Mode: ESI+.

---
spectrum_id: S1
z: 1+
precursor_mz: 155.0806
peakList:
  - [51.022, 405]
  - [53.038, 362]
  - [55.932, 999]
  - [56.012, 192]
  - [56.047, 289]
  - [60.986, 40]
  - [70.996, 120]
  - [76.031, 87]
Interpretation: Tentative composition C7H11N2O2+. Much of the strong signal is not assigned to this ion. tR 0.6 min.

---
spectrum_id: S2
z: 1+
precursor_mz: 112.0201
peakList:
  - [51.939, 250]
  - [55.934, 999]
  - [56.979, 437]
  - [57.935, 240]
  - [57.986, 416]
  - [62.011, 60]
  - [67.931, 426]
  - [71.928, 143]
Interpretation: Likely inorganic or metal-containing ion. Estimated probability 0.80. tR 0.8 min.

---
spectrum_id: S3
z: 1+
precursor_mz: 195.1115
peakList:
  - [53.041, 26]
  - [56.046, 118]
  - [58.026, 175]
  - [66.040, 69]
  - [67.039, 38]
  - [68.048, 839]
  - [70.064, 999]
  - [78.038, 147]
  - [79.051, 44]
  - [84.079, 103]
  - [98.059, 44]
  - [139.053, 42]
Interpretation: The ion is C10H15N2O2+. This scan alone may not settle the call. Much of the strong signal is not assigned to this ion. tR 0.8 min.

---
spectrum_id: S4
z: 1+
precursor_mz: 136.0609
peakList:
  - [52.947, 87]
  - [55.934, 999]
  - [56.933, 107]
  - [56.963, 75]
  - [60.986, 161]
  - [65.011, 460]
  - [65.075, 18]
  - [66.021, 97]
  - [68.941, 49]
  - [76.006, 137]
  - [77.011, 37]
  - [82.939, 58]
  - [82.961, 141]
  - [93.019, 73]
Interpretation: Tentative composition C5H6N5+. Much of the strong signal is not assigned to this ion. tR 0.4 min.

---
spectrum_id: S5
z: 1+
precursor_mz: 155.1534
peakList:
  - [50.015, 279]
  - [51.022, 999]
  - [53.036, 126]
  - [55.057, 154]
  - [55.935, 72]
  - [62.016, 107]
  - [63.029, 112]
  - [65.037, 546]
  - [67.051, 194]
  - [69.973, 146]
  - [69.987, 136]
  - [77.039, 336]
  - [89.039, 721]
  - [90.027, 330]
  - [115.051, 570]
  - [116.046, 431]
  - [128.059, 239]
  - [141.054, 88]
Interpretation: The ion is C9H19N2+. This scan alone may not settle the call. Much of the strong signal is not assigned to this ion. tR 0.9 min.

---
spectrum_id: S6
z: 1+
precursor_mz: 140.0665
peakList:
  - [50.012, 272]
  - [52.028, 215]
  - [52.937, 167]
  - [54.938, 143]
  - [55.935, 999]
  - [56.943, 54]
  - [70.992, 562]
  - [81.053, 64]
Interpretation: Tentative composition C5H11NNaO2+. This ion alone may not settle the call. Much of the strong signal is not assigned to this ion. tR 0.6 min.

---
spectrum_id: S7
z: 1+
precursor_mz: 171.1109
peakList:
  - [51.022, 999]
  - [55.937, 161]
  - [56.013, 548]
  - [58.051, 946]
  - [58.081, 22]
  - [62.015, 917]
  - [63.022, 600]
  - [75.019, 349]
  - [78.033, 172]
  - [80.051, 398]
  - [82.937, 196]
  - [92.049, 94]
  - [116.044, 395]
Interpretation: Tentative composition C8H15N2O2+. This scan alone may not settle the call. Estimated probability 0.70. tR 0.8 min.
Peak formulas, by exact mass: 92.049 C6H6N+ loss of C2H9NO2; 80.051 C5H6N+ loss of C3H9NO2; 78.033 C5H4N+ loss of C3H11NO2; 63.022 C5H3+; 56.013 C2H2NO+; 51.022 C4H3+

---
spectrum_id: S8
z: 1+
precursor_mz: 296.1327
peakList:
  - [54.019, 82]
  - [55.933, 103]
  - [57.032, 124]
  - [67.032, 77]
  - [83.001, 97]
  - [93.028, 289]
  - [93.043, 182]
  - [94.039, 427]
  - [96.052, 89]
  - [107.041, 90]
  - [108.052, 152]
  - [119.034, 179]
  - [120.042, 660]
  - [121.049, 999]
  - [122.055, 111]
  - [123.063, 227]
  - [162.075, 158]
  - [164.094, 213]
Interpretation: [M+H]+ of C12H17N5O4, probably N6,N6-Dimethyladenosine, CN(C)c1ncnc2c1ncn2C1OC(CO)C(O)C1O. Estimated probability 0.72. tR 0.7 min.
Peak formulas, by exact mass: 162.075 C6H12NO4+; 94.039 C4H4N3+; 57.032 C3H5O+
Candidates for C12H17N5O4 [M+H]+, with the chance of each: N6,N6-Dimethyladenosine, CN(C)c1ncnc2c1ncn2C1OC(CO)C(O)C1O: 72%; not listed: 28%

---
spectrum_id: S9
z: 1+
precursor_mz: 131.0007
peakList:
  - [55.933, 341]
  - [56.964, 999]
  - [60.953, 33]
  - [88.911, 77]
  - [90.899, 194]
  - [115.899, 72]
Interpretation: Likely inorganic or metal-containing ion. Estimated probability 0.80. tR 0.4 min.

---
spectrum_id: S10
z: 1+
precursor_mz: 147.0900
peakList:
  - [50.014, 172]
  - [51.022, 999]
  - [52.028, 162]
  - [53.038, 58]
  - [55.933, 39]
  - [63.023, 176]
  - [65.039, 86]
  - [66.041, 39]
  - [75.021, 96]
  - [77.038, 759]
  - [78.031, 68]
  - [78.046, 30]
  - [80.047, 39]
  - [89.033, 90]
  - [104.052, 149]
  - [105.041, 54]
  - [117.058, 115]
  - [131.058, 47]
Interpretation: Tentatively Dimethylbenzimidazole, Cc1cc2nc[nH]c2cc1C (C9H10N2, [M+H]+). Estimated probability 0.52. tR 0.9 min.
Peak formulas, by exact mass: 77.038 C6H5+ loss of C3H6N2; 65.039 C5H5+ loss of C4H6N2; 63.023 C5H3+ loss of C4H8N2; 53.038 C4H5+ loss of C5H6N2; 51.022 C4H3+ loss of C5H8N2
Candidates for C9H10N2 [M+H]+, with the chance of each: Dimethylbenzimidazole, Cc1cc2nc[nH]c2cc1C: 52%; 1,3-Dimethylpyrrolo[1,2-a]pyrazine, Cc1cn2cccc2c(C)n1: 6%; 3,4-Dimethylpyrrolo[1,2-a]pyrazine, Cc1ncc2cccn2c1C: 5%; not listed: 37%

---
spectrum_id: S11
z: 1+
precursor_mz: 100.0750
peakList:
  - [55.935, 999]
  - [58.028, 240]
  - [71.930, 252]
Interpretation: Tentative composition C5H10NO+. Much of the strong signal is not assigned to this ion. tR 0.7 min.

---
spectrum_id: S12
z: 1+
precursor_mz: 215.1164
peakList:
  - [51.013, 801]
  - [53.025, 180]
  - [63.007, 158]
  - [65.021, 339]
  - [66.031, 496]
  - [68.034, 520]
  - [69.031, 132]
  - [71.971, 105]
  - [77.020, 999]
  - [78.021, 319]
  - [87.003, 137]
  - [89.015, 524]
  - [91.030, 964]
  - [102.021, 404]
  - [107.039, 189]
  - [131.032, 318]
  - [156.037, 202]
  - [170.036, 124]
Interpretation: Tentative composition C13H15N2O+. This scan alone may not settle the call. Much of the strong signal is not assigned to this ion. tR 1.0 min.

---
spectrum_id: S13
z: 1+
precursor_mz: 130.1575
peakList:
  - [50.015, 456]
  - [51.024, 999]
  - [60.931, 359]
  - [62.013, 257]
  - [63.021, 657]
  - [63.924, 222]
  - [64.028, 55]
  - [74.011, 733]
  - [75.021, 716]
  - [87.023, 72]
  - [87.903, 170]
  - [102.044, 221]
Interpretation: The ion is C8H20N+. This scan alone may not settle the call. Much of the strong signal is not assigned to this ion. tR 0.8 min.

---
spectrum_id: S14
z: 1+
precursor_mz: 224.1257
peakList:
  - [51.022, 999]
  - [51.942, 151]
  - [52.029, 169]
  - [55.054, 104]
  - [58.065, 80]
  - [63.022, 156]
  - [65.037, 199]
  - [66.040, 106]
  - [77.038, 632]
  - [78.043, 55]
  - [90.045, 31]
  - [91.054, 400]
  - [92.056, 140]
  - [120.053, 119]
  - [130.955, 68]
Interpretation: The ion is C12H18NO3+. This scan alone may not settle the call. Estimated probability 0.95. tR 0.2 min.
Peak formulas, by exact mass: 91.054 C7H7+; 77.038 C6H5+; 65.037 C5H5+; 63.022 C5H3+; 58.065 C3H8N+; 55.054 C4H7+; 51.022 C4H3+

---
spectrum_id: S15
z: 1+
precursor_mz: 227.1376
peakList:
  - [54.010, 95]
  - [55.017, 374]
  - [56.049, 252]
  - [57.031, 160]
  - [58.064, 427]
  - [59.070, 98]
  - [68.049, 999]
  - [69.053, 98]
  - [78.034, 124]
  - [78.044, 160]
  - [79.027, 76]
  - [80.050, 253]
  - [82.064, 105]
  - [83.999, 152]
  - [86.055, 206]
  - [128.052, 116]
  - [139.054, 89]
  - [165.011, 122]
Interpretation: Ion C11H19N2O3+, likely [M+H]+ of C11H18N2O3; structure open. Estimated probability 0.76. tR 0.9 min.
Peak formulas, by exact mass: 82.064 C5H8N+; 80.050 C5H6N+; 78.034 C5H4N+; 68.049 C4H6N+; 58.064 C3H8N+; 56.049 C3H6N+; 55.017 C3H3O+

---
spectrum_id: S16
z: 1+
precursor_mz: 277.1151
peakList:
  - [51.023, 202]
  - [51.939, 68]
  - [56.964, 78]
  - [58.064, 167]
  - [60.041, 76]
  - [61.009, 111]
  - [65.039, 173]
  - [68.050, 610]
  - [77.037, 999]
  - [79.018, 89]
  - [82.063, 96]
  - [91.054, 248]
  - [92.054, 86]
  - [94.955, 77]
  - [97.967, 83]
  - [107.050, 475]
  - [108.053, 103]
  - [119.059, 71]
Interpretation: [M+H]+ of C14H16N2O4; a weak lead is cyclo(3-Hydroxy-Pro-Tyr), O=C1NC(Cc2ccc(O)cc2)C(=O)N2CC(O)CC12 or something close to it. Estimated probability 0.60. tR 0.7 min.
Peak formulas, by exact mass: 119.059 C7H7N2+; 107.050 C7H7O+; 91.054 C7H7+; 79.018 C5H3O+; 77.037 C6H5+; 68.050 C4H6N+; 65.039 C5H5+; 58.064 C3H8N+; 51.023 C4H3+
Candidates for C14H16N2O4 [M+H]+, with the chance of each: cyclo(3-Hydroxy-Pro-Tyr), O=C1NC(Cc2ccc(O)cc2)C(=O)N2CC(O)CC12: 60%; not listed: 40%

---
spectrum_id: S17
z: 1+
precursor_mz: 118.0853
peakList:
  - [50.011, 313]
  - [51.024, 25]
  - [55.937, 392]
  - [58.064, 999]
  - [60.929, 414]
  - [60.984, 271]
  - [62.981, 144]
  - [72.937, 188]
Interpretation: Tentative composition C5H12NO2+. Much of the strong signal is not assigned to this ion. tR 0.6 min.

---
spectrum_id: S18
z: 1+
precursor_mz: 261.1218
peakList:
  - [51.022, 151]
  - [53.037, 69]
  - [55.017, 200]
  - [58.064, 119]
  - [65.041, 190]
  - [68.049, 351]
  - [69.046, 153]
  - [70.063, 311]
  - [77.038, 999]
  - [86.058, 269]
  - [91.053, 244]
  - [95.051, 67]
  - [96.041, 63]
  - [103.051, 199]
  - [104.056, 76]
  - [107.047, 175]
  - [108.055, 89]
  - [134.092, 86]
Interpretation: [M+H]+ of C14H16N2O3; a weak lead is cyclo(tyrosyl-prolyl), O=C1NC(Cc2ccc(O)cc2)C(=O)N2CCCC12 or something close to it. Estimated probability 0.63. tR 0.9 min.
Peak formulas, by exact mass: 103.051 C3H7N2O2+; 91.053 C7H7+; 86.058 C4H8NO+; 77.038 C6H5+; 70.063 C4H8N+; 68.049 C4H6N+; 58.064 C3H8N+; 55.017 C3H3O+; 51.022 C4H3+
Candidates for C14H16N2O3 [M+H]+, with the chance of each: cyclo(tyrosyl-prolyl), O=C1NC(Cc2ccc(O)cc2)C(=O)N2CCCC12: 63%; O=C1C2CCCN2C(=O)C(Cc2ccccc2)N1O (in silico): 3%; not listed: 34%

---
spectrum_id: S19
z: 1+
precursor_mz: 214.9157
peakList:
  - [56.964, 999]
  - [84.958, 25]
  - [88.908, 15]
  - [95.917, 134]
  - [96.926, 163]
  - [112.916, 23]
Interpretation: Likely inorganic or metal-containing ion. Estimated probability 0.80. tR 0.3 min.

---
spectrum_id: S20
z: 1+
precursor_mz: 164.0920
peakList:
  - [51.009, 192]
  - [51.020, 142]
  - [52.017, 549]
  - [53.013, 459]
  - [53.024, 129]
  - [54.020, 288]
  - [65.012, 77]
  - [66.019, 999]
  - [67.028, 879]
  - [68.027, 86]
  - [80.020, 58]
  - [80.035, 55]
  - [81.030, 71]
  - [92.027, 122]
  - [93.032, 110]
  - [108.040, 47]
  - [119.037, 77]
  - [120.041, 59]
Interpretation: [M+H]+ of C7H9N5, probably 6-dimethylaminopurine, CN(C)c1ncnc2nc[nH]c12. Estimated probability 0.85. tR 0.5 min.
Peak formulas, by exact mass: 67.028 C3H3N2+ loss of C4H7N3; 65.012 C3HN2+ loss of C4H9N3; 53.013 C2HN2+; 52.017 C3H2N+
Candidates for C7H9N5 [M+H]+, with the chance of each: 6-dimethylaminopurine, CN(C)c1ncnc2nc[nH]c12: 85%; not listed: 15%

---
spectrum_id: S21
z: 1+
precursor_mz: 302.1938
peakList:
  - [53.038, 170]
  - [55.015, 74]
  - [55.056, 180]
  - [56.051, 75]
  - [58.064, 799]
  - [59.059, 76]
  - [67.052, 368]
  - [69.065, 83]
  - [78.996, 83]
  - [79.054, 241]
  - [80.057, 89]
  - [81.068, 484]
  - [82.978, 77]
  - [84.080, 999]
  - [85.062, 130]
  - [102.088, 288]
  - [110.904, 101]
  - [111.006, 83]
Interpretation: Ion C15H28NO5+, likely [M+H]+ of C15H27NO5; structure open. Estimated probability 0.79. tR 0.7 min.
Peak formulas, by exact mass: 111.006 C5H3O3+; 84.080 C5H10N+; 81.068 C6H9+; 79.054 C6H7+; 58.064 C3H8N+; 55.056 C4H7+; 53.038 C4H5+
Candidates for C15H27NO5 [M+H]+, with the chance of each: CC1(C)CC(OC(=O)CCC(=O)O)CC(C)(C)N1CCO: 11%; CC1(C)CC(O)CC(C)(C)N1CCOC(=O)CCC(=O)O: 4%; not listed: 85%

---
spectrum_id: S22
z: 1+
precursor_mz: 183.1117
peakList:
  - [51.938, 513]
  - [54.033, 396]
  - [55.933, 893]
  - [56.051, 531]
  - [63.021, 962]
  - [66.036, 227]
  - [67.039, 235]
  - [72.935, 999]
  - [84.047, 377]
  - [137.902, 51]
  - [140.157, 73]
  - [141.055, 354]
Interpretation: Small ions: 56.051 C3H6N+, 54.033 C3H4N+. Formula: undetermined. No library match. tR 0.6 min.

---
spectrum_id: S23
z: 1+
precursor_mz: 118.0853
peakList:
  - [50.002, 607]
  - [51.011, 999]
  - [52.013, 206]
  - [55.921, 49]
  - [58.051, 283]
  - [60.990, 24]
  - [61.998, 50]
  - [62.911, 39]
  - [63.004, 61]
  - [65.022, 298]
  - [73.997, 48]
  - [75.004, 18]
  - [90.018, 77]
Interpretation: Tentative composition C5H12NO2+. tR 1.0 min.

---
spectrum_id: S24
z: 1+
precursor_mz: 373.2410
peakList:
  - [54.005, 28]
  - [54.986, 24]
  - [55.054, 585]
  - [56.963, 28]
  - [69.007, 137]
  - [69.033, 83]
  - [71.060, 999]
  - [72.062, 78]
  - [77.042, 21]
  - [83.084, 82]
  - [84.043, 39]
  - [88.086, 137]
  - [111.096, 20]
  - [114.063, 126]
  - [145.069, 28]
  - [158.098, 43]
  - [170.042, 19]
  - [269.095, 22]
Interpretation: Small ions: 88.086 C3H10N3+, 83.084 C6H11+, 71.060 C3H7N2+, 69.007 C2HN2O+, 55.054 C4H7+. Formula: undetermined. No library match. tR 1.0 min.

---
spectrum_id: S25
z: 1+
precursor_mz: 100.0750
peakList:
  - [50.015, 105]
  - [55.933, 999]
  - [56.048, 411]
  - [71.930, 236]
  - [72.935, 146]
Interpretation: Ion C5H10NO+, likely [M+H]+ of C5H9NO; structure open. Much of the strong signal is not assigned to this ion. tR 0.8 min.

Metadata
Source: Antarctic bacteria
Acquired on: Agilent QTOF
Treatment: sodium nitroprusside (SNP)
Medium: CGA
Title: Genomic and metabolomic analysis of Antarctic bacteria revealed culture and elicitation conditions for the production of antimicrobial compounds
Tags: Metabolome, Antarctic, Bacteria
MassIVE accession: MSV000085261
